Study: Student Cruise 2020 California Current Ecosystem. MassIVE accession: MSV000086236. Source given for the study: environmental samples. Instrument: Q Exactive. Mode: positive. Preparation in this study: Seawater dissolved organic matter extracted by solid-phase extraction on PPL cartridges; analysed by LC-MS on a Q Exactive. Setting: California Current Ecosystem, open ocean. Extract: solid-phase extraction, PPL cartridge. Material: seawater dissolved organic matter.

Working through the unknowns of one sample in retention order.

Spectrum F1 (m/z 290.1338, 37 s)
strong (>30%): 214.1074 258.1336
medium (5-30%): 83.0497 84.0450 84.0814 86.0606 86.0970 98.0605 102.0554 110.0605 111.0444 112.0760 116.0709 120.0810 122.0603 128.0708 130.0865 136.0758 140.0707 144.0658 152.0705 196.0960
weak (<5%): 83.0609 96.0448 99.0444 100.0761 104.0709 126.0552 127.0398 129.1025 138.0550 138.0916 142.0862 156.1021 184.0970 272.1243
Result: By mass alone: 144.0658 C6H10NO3+, 140.0707 C7H10NO2+, 136.0758 C8H10NO+, 130.0865 C6H12NO2+, 128.0708 C6H10NO2+, 122.0603 C7H8NO+, 120.0810 C8H10N+, 116.0709 C5H10NO2+, 112.0760 C6H10NO+, 111.0444 C6H7O2+, 110.0605 C6H8NO+, 102.0554 C4H8NO2+, 98.0605 C5H8NO+, 86.0970 C5H12N+, 86.0606 C4H8NO+, 84.0814 C5H10N+, 84.0450 C4H6NO+, 83.0497 C5H7O+. Commonly read as 84.0450 (glutamate or glutamine fragment), though other structures fit.

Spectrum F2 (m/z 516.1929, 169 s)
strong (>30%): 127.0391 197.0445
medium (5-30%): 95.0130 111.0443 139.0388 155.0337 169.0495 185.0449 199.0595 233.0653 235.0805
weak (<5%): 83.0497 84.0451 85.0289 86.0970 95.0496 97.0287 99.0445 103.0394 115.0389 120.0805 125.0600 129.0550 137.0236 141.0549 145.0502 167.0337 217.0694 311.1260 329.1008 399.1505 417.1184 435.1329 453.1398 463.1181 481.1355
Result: By mass alone: 127.0391 C6H7O3+, 111.0443 C6H7O2+, 95.0130 C5H3O2+.

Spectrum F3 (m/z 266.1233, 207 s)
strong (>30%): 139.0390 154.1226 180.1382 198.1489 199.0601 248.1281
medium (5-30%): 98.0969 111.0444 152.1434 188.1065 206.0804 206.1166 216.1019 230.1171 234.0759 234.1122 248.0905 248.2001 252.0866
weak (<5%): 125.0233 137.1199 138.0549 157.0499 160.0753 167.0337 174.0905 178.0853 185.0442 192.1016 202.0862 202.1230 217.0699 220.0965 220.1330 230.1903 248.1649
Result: Tentative composition C10H20NO7+. This spectrum alone may not be enough to confirm it.
